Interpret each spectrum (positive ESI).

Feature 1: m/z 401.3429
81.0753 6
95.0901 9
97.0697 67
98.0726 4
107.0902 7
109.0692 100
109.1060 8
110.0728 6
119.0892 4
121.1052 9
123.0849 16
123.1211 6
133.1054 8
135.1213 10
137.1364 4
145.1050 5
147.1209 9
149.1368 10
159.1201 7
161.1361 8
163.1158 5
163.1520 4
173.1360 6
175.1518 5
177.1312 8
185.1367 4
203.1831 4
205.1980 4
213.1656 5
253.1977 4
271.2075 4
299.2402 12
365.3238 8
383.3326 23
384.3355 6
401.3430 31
C27H45O2+; most likely C27H44O2 as [M+H]+. No structure assigned. Some main peaks are unassigned, so the spectrum may be mixed. Elutes at 492 s.

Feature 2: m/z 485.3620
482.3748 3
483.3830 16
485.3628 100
The ion is C29H50NaO4+. Another ion of the same compound would help confirm this. Elutes at 496 s.

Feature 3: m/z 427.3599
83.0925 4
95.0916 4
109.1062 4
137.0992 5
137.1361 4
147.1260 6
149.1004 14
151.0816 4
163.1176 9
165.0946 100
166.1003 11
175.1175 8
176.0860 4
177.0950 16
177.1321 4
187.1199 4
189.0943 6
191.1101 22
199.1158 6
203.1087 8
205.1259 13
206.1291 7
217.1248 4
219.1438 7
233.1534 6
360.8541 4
Tentative composition C29H47O2+. This scan alone may not settle the call. Some main peaks are unassigned, so the spectrum may be mixed. Elutes at 497 s.

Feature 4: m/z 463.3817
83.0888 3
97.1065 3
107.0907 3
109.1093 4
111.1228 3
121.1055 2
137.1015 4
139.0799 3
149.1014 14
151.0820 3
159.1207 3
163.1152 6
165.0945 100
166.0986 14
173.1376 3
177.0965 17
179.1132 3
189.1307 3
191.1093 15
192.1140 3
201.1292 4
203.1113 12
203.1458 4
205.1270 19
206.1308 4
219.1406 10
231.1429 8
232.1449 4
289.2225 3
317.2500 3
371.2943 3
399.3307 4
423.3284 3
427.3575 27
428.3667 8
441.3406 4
Tentative composition C29H51O4+. Another ion of the same compound would help confirm this. Some main peaks are unassigned, so the spectrum may be mixed. Elutes at 498 s.

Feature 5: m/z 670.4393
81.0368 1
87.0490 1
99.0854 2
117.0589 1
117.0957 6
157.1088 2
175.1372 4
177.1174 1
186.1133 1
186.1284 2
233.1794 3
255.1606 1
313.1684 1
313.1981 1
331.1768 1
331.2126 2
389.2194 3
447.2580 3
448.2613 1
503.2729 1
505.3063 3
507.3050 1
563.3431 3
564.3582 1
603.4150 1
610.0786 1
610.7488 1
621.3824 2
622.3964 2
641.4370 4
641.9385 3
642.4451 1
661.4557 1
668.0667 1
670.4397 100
Mass differences fit CO to 642.4451. No confident formula. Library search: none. Elutes at 507 s.

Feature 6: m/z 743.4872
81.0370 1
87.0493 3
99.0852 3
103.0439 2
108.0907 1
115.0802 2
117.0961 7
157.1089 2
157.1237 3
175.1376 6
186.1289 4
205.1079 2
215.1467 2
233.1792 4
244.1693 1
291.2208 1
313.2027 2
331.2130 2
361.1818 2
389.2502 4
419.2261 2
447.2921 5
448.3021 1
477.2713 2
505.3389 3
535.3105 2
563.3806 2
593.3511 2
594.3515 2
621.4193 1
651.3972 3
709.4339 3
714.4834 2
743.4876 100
No confident formula. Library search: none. Elutes at 512 s.

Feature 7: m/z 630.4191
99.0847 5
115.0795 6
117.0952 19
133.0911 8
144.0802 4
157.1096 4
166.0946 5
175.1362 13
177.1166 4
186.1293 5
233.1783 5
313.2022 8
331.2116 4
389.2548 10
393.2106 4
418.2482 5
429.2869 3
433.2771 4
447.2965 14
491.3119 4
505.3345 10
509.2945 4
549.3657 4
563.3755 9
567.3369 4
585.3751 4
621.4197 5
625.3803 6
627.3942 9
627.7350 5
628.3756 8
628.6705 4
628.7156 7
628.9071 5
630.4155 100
Likely siloxane background ion. This scan alone may not settle the call. (p = 0.93). Elutes at 539 s.

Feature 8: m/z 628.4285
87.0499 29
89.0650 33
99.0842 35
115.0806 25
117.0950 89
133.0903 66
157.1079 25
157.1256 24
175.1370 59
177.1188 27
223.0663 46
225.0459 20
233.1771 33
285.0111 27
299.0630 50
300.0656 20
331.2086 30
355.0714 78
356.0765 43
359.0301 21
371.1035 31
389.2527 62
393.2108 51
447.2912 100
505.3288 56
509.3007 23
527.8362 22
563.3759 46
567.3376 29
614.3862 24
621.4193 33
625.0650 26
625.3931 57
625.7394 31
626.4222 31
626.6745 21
Likely siloxane background ion. This scan alone may not settle the call. (p = 0.93). Elutes at 540 s.

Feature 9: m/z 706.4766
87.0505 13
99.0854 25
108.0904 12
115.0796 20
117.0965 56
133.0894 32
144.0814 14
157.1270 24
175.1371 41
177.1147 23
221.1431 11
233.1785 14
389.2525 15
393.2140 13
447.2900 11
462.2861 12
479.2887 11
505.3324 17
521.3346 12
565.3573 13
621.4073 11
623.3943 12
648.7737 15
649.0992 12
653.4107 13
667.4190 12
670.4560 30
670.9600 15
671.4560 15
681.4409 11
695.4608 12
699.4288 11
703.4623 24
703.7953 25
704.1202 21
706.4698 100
Mass differences fit 2 H2O to 670.4560. No confident formula. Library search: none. Elutes at 540 s.

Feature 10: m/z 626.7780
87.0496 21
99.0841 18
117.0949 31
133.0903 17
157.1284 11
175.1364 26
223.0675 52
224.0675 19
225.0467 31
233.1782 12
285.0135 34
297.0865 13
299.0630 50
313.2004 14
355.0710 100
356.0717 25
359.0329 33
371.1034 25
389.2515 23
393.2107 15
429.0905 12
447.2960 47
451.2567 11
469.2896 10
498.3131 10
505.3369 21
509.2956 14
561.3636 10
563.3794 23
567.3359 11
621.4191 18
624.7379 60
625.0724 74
Likely siloxane background ion. (p = 0.95). Elutes at 542 s.

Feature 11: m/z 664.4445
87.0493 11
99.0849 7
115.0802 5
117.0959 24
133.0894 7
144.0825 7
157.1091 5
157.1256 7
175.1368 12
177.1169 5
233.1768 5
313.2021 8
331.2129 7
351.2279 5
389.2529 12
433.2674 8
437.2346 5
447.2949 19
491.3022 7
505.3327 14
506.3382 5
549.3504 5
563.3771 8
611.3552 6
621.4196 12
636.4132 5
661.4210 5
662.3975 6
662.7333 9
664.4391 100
Mass differences fit C2H4 to 636.4132. No confident formula. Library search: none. Elutes at 552 s.

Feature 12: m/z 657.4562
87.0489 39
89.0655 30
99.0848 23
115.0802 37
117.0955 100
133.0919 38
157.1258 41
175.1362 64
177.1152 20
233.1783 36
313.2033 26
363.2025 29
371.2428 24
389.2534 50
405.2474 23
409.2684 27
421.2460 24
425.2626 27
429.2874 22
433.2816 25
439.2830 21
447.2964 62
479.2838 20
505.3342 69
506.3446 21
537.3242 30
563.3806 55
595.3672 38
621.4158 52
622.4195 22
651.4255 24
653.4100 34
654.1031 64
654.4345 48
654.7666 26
Tentative composition C34H66NaO10+. The call may need more than this one scan. Some main peaks are unassigned, so the spectrum may be mixed. Elutes at 574 s.

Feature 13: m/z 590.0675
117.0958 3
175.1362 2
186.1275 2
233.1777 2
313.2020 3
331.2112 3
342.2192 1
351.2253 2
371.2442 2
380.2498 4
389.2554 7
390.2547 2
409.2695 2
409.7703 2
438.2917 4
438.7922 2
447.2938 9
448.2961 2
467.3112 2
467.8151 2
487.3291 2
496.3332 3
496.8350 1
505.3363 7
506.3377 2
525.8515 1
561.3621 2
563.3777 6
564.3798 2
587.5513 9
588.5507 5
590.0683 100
Likely inorganic or metal-containing ion. This scan alone may not settle the call. (p = 0.78). Elutes at 604 s.

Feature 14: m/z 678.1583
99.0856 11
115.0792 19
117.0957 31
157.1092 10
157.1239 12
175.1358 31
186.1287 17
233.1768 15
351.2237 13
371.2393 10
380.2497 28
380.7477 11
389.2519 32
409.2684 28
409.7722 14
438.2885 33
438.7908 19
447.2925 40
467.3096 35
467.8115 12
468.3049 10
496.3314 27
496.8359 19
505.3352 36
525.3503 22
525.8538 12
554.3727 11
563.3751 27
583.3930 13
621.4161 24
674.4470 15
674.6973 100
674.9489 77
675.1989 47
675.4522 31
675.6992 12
No confident formula. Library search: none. Elutes at 672 s.

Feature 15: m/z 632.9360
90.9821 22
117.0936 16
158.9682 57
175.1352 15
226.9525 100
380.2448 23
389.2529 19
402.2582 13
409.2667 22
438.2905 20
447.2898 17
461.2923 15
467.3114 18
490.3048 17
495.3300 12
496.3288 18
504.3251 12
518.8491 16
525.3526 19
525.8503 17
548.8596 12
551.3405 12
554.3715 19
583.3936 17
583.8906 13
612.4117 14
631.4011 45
Likely inorganic or metal-containing ion. This scan alone may not settle the call. (p = 0.78). Elutes at 713 s.

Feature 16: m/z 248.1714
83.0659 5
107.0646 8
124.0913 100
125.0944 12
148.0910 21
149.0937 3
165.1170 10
Tentative composition C12H19N6+. What was isolated is the M+1 isotope of that ion. Elutes at 734 s.

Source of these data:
Species: Mus musculus
Instrument: impact
Preparation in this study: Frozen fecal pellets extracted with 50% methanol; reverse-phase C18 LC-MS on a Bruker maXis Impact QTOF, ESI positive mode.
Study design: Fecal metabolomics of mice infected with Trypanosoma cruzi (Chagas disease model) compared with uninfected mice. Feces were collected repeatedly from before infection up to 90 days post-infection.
Material: feces
Time: day 7 post-infection
Infection phase: post
Treatment: uninfected control
Extract: 50% methanol
Method: LC-MS C18 positive ESI, maXis Impact
Latitude and longitude as deposited: 32.84 N, 117.26 W
Health: healthy
